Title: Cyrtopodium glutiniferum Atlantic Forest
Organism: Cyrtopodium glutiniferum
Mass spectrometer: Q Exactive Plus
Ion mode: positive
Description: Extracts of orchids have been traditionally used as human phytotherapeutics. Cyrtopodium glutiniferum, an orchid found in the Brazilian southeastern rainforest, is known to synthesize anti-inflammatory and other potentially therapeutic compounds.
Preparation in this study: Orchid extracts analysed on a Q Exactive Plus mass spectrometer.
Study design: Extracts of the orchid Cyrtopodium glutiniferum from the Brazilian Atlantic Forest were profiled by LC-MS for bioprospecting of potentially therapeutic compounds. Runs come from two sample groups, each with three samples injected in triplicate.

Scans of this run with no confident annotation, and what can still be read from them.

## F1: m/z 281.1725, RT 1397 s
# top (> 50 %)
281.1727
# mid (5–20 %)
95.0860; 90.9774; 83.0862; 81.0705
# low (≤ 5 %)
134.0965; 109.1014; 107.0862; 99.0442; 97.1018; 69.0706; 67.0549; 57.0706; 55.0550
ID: C14H26NaO4+; most likely C14H26O4 as [M+Na]+. No structure assigned. This ion alone may not settle the call. Estimated probability 0.93.
Annotated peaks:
  55.0550 = C4H7+
  57.0706 = C4H9+
  67.0549 = C5H7+
  69.0706 = C5H9+
  81.0705 = C6H9+
  83.0862 = C6H11+
  95.0860 = C7H11+
  97.1018 = C7H13+
  99.0442 = C5H7O2+
  107.0862 = C8H11+
  109.1014 = C8H13+
  281.1727 = C14H26NaO4+ (precursor)

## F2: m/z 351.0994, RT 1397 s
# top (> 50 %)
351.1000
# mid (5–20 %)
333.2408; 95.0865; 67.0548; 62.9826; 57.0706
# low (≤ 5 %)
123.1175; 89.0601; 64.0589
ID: C19H20KO4+; most likely C19H20O4 as [M+K]+. No structure assigned. This ion alone may not settle the call. Estimated probability 0.90.
Annotated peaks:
  57.0706 = C4H9+
  67.0548 = C5H7+
  95.0865 = C7H11+
  123.1175 = C9H15+
  351.1000 = C19H20KO4+ (precursor)

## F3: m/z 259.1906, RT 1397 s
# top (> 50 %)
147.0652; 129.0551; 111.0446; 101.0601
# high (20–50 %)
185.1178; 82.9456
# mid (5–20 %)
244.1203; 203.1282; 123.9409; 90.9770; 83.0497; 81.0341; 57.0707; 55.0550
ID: Likely dibutyladipate, CCCCOC(=O)CCCCC(=O)OCCCC (C14H26O4, [M+H]+). Class: Fatty Acyls. Estimated probability 0.74.
Annotated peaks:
  55.0550 = C4H7+
  57.0707 = C4H9+
  81.0341 = C5H5O+
  83.0497 = C5H7O+
  101.0601 = C5H9O2+
  111.0446 = C6H7O2+
  129.0551 = C6H9O3+
  147.0652 = C6H11O4+
  185.1178 = C10H17O3+ (loss of C4H10O)
  203.1282 = C10H19O4+ (loss of C4H8)
Candidates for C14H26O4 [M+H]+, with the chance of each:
  dibutyladipate, CCCCOC(=O)CCCCC(=O)OCCCC 74%
  Diisobutyl adipate, CC(C)COC(=O)CCCCC(=O)OCC(C)C 6%
  not listed 20%

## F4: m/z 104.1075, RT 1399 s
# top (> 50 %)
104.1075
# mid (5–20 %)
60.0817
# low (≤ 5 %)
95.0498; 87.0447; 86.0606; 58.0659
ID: Tentatively Choline, C[N+](C)(C)CCO (C5H14NO, [M]+). Class: Organonitrogen compounds. Estimated probability 0.61.
Annotated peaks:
  58.0659 = C3H8N+ (loss of C2H6O)
  60.0817 = C3H10N+ (loss of C2H4O)
  104.1075 = C5H14NO+ (precursor)
Candidates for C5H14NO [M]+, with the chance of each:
  Choline, C[N+](C)(C)CCO 61%
  not listed 39%

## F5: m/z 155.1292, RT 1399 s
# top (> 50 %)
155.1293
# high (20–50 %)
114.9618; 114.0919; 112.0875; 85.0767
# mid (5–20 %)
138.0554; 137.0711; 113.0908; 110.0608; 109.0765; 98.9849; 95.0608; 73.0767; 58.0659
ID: C7H15N4+; most likely C7H14N4 as [M+H]+. No structure assigned.

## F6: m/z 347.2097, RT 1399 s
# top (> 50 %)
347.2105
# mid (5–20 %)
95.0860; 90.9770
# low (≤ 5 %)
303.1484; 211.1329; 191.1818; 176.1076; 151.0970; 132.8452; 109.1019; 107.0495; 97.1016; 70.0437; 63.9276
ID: Ion formula C21H28N2NaO+; adduct and structure open. Class: Benzene and substituted derivatives. This ion alone may not settle the call. Estimated probability 0.98.
Annotated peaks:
  95.0860 = C7H11+
  97.1016 = C7H13+
  107.0495 = C7H7O+
  109.1019 = C8H13+
  176.1076 = C11H14NO+
  303.1484 = C18H20N2NaO+ (loss of C3H8)
  347.2105 = C21H28N2NaO+ (precursor)

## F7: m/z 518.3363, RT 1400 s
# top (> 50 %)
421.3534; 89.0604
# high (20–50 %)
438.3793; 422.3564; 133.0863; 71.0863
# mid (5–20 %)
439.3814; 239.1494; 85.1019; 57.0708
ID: Tentatively CCCCCCCCCCCCCOCCOCCOCCOCCOCCOS(=O)(=O)O or a related isomer (C23H48O9S, [M+NH4]+). Class: Organic sulfuric acids and derivatives. A better scan would help confirm this. Estimated probability 0.65.
Annotated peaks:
  57.0708 = C4H9+
  71.0863 = C5H11+
  85.1019 = C6H13+
  89.0604 = C4H9O2+
  133.0863 = C6H13O3+
  239.1494 = C10H23O6+
  421.3534 = C23H49O6+ (loss of H3NO3S)
Candidates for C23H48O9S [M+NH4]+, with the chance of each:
  CCCCCCCCCCCCCOCCOCCOCCOCCOCCOS(=O)(=O)O 65%
  not listed 35%

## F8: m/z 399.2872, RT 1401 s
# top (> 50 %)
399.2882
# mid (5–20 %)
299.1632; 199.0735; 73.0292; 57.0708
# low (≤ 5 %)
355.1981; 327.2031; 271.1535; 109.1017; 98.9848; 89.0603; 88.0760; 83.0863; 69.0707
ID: Fragments with one fitting formula: 109.1017 C8H13+, 89.0603 C4H9O2+, 88.0760 C4H10NO+, 83.0863 C6H11+, 73.0292 C3H5O2+.

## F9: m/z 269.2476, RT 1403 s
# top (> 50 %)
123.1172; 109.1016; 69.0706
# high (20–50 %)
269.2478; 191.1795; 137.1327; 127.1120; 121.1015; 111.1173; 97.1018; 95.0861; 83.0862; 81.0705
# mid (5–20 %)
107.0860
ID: C17H33O2+; most likely C17H32O2 as [M+H]+. No structure assigned. Estimated probability 0.86.
Annotated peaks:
  69.0706 = C5H9+
  81.0705 = C6H9+
  83.0862 = C6H11+
  95.0861 = C7H11+
  97.1018 = C7H13+
  107.0860 = C8H11+
  109.1016 = C8H13+
  111.1173 = C8H15+
  121.1015 = C9H13+
  123.1172 = C9H15+
  127.1120 = C8H15O+
  137.1327 = C10H17+
  191.1795 = C14H23+ (loss of C3H10O2)
  269.2478 = C17H33O2+ (precursor)
Candidates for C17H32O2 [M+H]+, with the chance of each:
  CC(O)CC1C(C)(O)CCC2C(C)(C)CCCC21C 16%
  not listed 84%

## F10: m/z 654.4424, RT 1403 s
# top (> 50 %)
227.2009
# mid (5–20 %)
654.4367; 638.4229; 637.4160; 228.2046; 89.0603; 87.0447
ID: C32H64NO12+; most likely C32H60O12 as [M+NH4]+. No structure assigned. Estimated probability 0.88.
Annotated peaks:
  87.0447 = C4H7O2+
  89.0603 = C4H9O2+
  227.2009 = C14H27O2+
Candidates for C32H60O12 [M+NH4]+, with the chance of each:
  CCCCCCCCCCCC(=O)OCCOCCOCCOCCOCCOCCOCCOC(=O)CCCCC(=O)O 10%
  CCCCCCCCCCCC(=O)OCCOCCOCCOCCOCCOCCOCCOC1COC2C(O)COC12 (in silico) 3%
  not listed 87%

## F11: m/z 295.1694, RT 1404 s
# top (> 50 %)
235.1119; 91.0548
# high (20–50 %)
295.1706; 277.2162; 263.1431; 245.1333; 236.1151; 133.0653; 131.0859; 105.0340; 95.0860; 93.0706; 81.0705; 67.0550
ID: Best ion formula, uncertain: C20H23O2+. Estimated probability 0.78.
Annotated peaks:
  67.0550 = C5H7+
  81.0705 = C6H9+
  91.0548 = C7H7+
  93.0706 = C7H9+
  95.0860 = C7H11+
  105.0340 = C7H5O+
  131.0859 = C10H11+
  133.0653 = C9H9O+
  235.1119 = C17H15O+ (loss of C3H8O)
  245.1333 = C19H17+ (loss of CH6O2)
  295.1706 = C20H23O2+ (precursor)

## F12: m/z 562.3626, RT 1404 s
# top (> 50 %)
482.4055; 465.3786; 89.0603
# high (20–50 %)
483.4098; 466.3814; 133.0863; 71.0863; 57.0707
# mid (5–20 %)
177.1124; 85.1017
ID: Tentatively CCCCCCCCCCCCCOCCOCCOCCOCCOCCOCCOS(=O)(=O)O or a related isomer (C25H52O10S, [M+NH4]+).

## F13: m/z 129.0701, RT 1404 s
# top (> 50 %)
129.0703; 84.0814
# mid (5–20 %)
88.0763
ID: Unassigned.

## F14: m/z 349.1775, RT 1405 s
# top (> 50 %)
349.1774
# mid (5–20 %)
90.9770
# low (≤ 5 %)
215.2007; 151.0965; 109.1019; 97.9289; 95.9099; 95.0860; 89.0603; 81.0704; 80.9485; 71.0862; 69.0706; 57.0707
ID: Fragments with one fitting formula: 109.1019 C8H13+, 95.0860 C7H11+, 89.0603 C4H9O2+, 81.0704 C6H9+, 71.0862 C5H11+, 69.0706 C5H9+.

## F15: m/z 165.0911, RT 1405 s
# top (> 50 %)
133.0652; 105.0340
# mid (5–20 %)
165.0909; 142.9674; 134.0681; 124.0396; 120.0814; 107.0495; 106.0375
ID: C10H13O2+; most likely C10H12O2 as [M+H]+. No structure assigned. Estimated probability 0.83.
Annotated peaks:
  105.0340 = C7H5O+ (loss of C3H8O)
  107.0495 = C7H7O+ (loss of C3H6O)
  133.0652 = C9H9O+ (loss of CH4O)
  165.0909 = C10H13O2+ (precursor)
